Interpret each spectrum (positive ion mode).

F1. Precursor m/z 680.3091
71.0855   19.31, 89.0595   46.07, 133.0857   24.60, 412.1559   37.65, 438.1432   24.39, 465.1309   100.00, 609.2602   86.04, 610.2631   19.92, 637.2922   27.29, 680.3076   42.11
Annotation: Fragments with one fitting formula: 133.0857 C6H13O3+, 89.0595 C4H9O2+, 71.0855 C5H11+. Often a marker: 133.0857 (polyethylene glycol unit), 89.0595 (polyethylene glycol unit); isomers are possible. Observed at 6.8 min.

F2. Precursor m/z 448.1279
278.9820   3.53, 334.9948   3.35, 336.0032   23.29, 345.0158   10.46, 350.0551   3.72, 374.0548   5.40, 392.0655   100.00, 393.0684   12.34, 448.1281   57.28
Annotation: Reads as metal adduct ion. Observed at 6.9 min.

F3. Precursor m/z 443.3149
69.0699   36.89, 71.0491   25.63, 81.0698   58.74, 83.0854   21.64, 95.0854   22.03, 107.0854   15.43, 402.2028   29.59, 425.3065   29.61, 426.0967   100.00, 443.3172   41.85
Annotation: Ion formula C28H43O4+; adduct and structure open. Observed at 7.0 min.
Peak formulas, by exact mass: 69.0699 C5H9+; 71.0491 C4H7O+; 81.0698 C6H9+; 83.0854 C6H11+; 95.0854 C7H11+; 107.0854 C8H11+; 443.3172 precursor

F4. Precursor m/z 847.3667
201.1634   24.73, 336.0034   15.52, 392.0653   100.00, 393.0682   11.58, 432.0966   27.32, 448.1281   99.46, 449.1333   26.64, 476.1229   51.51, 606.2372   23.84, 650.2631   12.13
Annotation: No annotation. Observed at 7.1 min.

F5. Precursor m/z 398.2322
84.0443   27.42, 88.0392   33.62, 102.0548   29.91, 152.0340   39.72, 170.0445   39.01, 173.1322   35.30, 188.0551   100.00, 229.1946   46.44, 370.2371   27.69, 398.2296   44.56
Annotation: Best ion formula, uncertain: C24H32NO4+. Observed at 7.1 min.
Possible structures for C24H31NO4 [M+H]+ (probability): CC=CC=CC1C=CC2CC(C)C=CC2C1(C)C(O)=C1C(=O)NC(C(C)O)C1=O (in silico), p=12%; Altercrasin E, CC=CC1C=C2C=CC3CC(C)CCC3C2(C)C(=O)C12C(=O)NC(C(C)O)C2=O, p=4%; not listed, p=84%
Peak formulas, by exact mass: 84.0443 C4H6NO+; 88.0392 C3H6NO2+; 102.0548 C4H8NO2+; 152.0340 C7H6NO3+; 170.0445 C7H8NO4+; 173.1322 C13H17+; 229.1946 C17H25+; 370.2371 C23H32NO3+; 398.2296 precursor

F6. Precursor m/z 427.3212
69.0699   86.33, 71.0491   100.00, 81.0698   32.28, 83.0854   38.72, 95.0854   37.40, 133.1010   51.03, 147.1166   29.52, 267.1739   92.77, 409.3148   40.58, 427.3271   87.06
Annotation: Fragments with one fitting formula: 147.1166 C11H15+, 133.1010 C10H13+, 95.0854 C7H11+, 83.0854 C6H11+, 81.0698 C6H9+, 71.0491 C4H7O+, 69.0699 C5H9+. Observed at 7.2 min.

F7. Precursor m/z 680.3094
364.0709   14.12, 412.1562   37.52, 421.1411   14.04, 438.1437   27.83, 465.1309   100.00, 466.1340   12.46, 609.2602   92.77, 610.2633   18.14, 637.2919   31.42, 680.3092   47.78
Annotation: No confident match or formula. Observed at 7.2 min.

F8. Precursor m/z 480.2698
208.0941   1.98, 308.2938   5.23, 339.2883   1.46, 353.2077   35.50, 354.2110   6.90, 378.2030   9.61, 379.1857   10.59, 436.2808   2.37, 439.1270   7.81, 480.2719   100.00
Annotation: Best ion formula, uncertain: C27H39NNaO5+. Observed at 7.2 min.
Peak formulas, by exact mass: 208.0941 C9H15NNaO3+; 353.2077 C21H30NaO3+; 378.2030 C22H29NNaO3+; 436.2808 C26H39NNaO3+; 480.2719 precursor

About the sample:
Sample origin: Alternaria
Mass spectrometer: Q Exactive
Run details: material: fungal culture extract; time: 3 weeks; method: C18 reverse phase, positive ESI, Q Exactive; extract: ethyl acetate
Dataset: Chemical and Genetic Fungal Diversity
Accession: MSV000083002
